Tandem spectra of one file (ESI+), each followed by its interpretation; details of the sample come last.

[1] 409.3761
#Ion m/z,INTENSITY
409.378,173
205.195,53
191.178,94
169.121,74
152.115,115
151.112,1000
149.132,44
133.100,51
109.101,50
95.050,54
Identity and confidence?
Small ions: 151.112 C10H15O+, 95.050 C6H7O+. No confident formula. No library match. Observed at 14.5 min.

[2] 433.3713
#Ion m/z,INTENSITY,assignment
176.116,149,
175.112,1000,C12H15O+
147.118,305,
134.068,73,
133.100,41,C10H13+
133.065,776,C9H9O+
119.085,78,C9H11+
107.050,199,C7H7O+
105.070,74,C8H9+
81.072,79,
What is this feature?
Likely formula C28H48O3 ([M+H]+, ion C28H49O3+). This scan alone may not settle the call. Observed at 14.4 min.

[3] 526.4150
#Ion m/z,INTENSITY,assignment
475.377,88,
175.114,73,
173.096,90,C12H13O+
163.075,98,C10H11O2+
148.084,109,
147.081,1000,C10H11O+
123.044,70,C7H7O2+
119.085,110,C9H11+
95.049,51,C6H7O+
91.054,54,C7H7+
Annotation?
Likely formula C30H52O6 ([M+NH4]+, ion C30H56NO6+). This scan alone may not settle the call. Observed at 14.1 min.

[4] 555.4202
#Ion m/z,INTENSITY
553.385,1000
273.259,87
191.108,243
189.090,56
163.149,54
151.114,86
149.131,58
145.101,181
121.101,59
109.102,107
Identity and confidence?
Composition C34H55N2O4+; not identified further. This ion alone may not settle the call. Observed at 14.2 min.

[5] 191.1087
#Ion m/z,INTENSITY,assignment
191.106,673,C12H15O2+ (precursor)
173.096,432,C12H13O+ loss of H2O
146.104,123,
145.101,1000,C11H13+ loss of CH2O2
145.066,252,C10H9O+ loss of C2H6O
131.086,137,C10H11+ loss of C2H4O2
119.084,103,
117.071,264,C9H9+ loss of C3H6O2
105.072,139,
91.055,108,C7H7+ loss of C5H8O2
Identity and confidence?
Tentatively Butylphthalide, CCCCC1OC(=O)c2ccccc21 (C12H14O2, [M+H]+). This scan alone may not settle the call. Observed at 14.2 min.
Ranked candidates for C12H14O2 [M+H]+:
0.69 Butylphthalide, CCCCC1OC(=O)c2ccccc21
0.31 something else

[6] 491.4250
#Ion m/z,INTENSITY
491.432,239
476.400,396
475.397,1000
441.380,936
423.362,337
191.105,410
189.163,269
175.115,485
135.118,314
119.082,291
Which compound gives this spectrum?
No confident formula. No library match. Observed at 14.3 min.

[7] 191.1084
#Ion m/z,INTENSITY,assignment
191.106,479,C12H15O2+ (precursor)
173.096,599,C12H13O+ loss of H2O
155.085,118,C12H11+ loss of 2 H2O
145.101,1000,C11H13+ loss of CH2O2
145.065,411,C10H9O+ loss of C2H6O
144.056,141,C10H8O+•
131.049,220,C9H7O+ loss of C3H8O
117.070,224,C9H9+ loss of C3H6O2
107.086,153,C8H11+ loss of C4H4O2
105.071,143,C8H9+ loss of C4H6O2
Identity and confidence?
Likely formula C12H14O2 ([M+H]+, ion C12H15O2+). Observed at 14.5 min.
Ranked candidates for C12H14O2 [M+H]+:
0.12 CCC=Cc1oc(O)c2c1CCC=C2
0.88 something else

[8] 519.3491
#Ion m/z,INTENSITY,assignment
519.344,1000,C32H48NaO4+ (precursor)
517.331,67,
501.333,76,C32H46NaO3+ loss of H2O
483.386,62,
473.299,115,
297.145,73,C17H22NaO3+
285.111,77,C17H17O4+
247.095,168,C12H16NaO4+
229.083,62,C12H14NaO3+
201.053,68,C10H10NaO3+
What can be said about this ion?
Likely formula C32H48O4 ([M+Na]+, ion C32H48NaO4+). This ion alone may not settle the call. Observed at 14.2 min.

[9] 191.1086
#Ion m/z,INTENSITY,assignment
191.107,807,C12H15O2+ (precursor)
173.096,765,C12H13O+ loss of H2O
155.087,172,
149.059,114,C9H9O2+ loss of C3H6
145.101,1000,C11H13+ loss of CH2O2
145.065,381,C10H9O+ loss of C2H6O
131.049,287,C9H7O+ loss of C3H8O
117.071,224,C9H9+ loss of C3H6O2
107.084,162,
105.072,126,
Annotation?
Tentative composition C12H15O2+. May be an in-source fragment. Observed at 14.4 min.

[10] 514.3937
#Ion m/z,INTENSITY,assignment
274.260,140,
273.257,574,C20H33+
217.195,200,C16H25+
191.106,611,C12H15O2+
173.096,1000,C12H13O+
163.148,165,
149.132,200,
145.101,377,C11H13+
145.065,219,C10H9O+
121.102,167,
Annotation?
Likely formula C32H48O4 ([M+NH4]+, ion C32H52NO4+). Observed at 14.5 min.

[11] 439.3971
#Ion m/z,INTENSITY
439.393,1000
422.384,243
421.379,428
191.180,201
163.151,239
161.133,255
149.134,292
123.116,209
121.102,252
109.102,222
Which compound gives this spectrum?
Composition C31H51O+; not identified further. Observed at 14.5 min.

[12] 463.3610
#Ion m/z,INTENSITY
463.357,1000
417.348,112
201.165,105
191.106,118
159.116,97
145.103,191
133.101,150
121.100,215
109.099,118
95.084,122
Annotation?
Tentative composition C30H48NaO2+. This ion alone may not settle the call. Observed at 14.2 min.

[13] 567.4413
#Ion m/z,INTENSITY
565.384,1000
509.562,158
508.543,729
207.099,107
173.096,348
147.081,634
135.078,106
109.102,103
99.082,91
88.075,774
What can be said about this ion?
Tentative composition C32H59N2O6+. This scan alone may not settle the call. Observed at 14.1 min.

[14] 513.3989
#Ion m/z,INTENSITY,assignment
273.258,158,C20H33+
191.107,114,C12H15O2+
175.112,82,C12H15O+
174.100,134,
173.096,1000,C12H13O+
149.133,59,
145.102,126,C11H13+
145.066,180,C10H9O+
131.049,118,C9H7O+
79.055,61,C6H7+
Which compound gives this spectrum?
Tentative composition C33H53O4+. Observed at 14.4 min.

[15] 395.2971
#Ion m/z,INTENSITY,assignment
395.296,148,C27H39O2+ (precursor)
204.181,152,
203.180,1000,
175.110,312,
147.117,321,
133.100,180,
133.065,210,C9H9O+
119.086,161,C9H11+
109.100,215,C8H13+
95.087,132,
Identity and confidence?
Tentative composition C27H39O2+. This ion alone may not settle the call. Observed at 14.5 min.

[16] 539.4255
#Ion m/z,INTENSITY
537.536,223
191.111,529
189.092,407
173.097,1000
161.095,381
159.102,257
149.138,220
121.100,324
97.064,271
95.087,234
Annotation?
Composition C34H55N2O3+; not identified further. This ion alone may not settle the call. Observed at 14.2 min.

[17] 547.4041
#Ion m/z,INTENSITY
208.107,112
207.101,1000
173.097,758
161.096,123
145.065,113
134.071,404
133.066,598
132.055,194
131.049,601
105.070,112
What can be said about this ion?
Small ions: 134.071 C7H8N3+, 105.070 C8H9+. No confident formula. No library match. Observed at 14.3 min.

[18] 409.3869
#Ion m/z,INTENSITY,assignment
409.382,1000,C30H49+ (precursor)
407.350,431,
219.211,191,C16H27+ loss of C14H22
217.197,151,
205.196,264,
203.179,209,
191.180,424,
163.149,161,
149.132,271,
109.102,254,C8H13+
What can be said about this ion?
Composition C30H49+; not identified further. Observed at 14.0 min.

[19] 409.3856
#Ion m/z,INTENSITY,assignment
409.382,1000,C30H49+ (precursor)
407.349,576,
219.211,204,C16H27+ loss of C14H22
217.194,215,C16H25+ loss of C14H24
205.195,347,C15H25+
203.179,222,
191.180,460,C14H23+
149.134,294,
109.101,291,C8H13+
95.085,230,C7H11+
Identity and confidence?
Composition C30H49+; not identified further. Observed at 14.1 min.

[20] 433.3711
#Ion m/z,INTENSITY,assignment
176.116,144,
175.112,1000,C12H15O+
147.116,311,
134.068,127,
133.101,66,C10H13+
133.065,946,C9H9O+
121.065,47,C8H9O+
119.086,93,C9H11+
107.050,256,C7H7O+
81.071,84,
What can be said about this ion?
Likely formula C28H48O3 ([M+H]+, ion C28H49O3+). This scan alone may not settle the call. Observed at 14.4 min.

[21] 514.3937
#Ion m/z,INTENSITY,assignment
273.257,1000,C20H33+
217.194,318,C16H25+
203.180,411,
191.107,927,C12H15O2+
173.096,420,C12H13O+
163.149,381,
149.132,671,
145.101,644,C11H13+
121.101,397,
109.102,368,C8H13+
What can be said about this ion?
Likely formula C32H48O4 ([M+NH4]+, ion C32H52NO4+). Observed at 14.2 min.

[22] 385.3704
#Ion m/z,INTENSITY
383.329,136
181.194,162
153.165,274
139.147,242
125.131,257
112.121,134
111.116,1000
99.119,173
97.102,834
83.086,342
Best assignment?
Likely formula C24H48O3 ([M+H]+, ion C24H49O3+). Observed at 14.1 min.

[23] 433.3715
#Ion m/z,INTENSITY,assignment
193.123,38,
176.115,133,
175.112,1000,C12H15O+
148.120,41,
147.117,262,
134.070,51,
133.065,425,C9H9O+
119.085,47,C9H11+
107.050,121,C7H7O+
105.070,45,C8H9+
Annotation?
Likely formula C28H48O3 ([M+H]+, ion C28H49O3+). Likely class: Steroids and steroid derivatives. This scan alone may not settle the call. Observed at 14.3 min.

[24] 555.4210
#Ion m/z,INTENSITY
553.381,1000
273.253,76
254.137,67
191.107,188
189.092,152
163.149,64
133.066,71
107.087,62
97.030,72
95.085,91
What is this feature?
Tentative composition C34H55N2O4+. This ion alone may not settle the call. Observed at 14.5 min.

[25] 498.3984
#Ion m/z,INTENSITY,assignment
273.257,798,C20H33+
203.179,250,
191.107,1000,C12H15O2+
177.164,333,C13H21+
163.147,245,
149.132,483,
145.102,760,
123.116,229,
121.100,272,
109.100,238,C8H13+
Which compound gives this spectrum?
Likely formula C32H48O3 ([M+NH4]+, ion C32H52NO3+). Observed at 14.3 min.

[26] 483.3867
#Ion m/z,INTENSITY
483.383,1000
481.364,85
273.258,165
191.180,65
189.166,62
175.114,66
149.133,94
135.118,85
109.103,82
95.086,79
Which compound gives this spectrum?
Tentative composition C32H51O3+. Observed at 14.4 min.

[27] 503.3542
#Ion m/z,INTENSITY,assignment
503.350,1000,C32H48NaO3+ (precursor)
459.362,21,
425.380,9,
296.248,10,
295.240,59,
249.112,55,
232.103,34,
231.099,231,C12H16NaO3+
191.108,14,
177.163,9,C13H21+
Identity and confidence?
Likely formula C32H48O3 ([M+Na]+, ion C32H48NaO3+). This ion alone may not settle the call. Observed at 14.1 min.

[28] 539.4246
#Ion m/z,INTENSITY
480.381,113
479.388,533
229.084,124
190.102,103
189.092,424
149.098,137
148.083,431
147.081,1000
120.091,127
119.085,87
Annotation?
Small ions: 119.085 C9H11+. No confident formula. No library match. Observed at 14.4 min.

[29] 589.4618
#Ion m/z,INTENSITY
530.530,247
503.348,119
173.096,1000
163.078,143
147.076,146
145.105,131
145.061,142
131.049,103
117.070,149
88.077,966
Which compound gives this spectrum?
Tentative composition C35H61N2O5+. Observed at 14.4 min.

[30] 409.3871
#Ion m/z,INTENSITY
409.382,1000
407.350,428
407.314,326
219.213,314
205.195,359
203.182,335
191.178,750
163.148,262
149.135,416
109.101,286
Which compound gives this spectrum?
Composition C30H49+; not identified further. May be an in-source fragment. Observed at 14.1 min.

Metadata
Source: Euphorbia hyssopifolia
MS platform: Maxis II q-TOF
Preparation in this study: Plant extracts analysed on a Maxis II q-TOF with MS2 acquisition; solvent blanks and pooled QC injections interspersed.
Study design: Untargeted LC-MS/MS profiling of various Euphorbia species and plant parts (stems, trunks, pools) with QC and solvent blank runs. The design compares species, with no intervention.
Material: stem
Study: Various plant parts
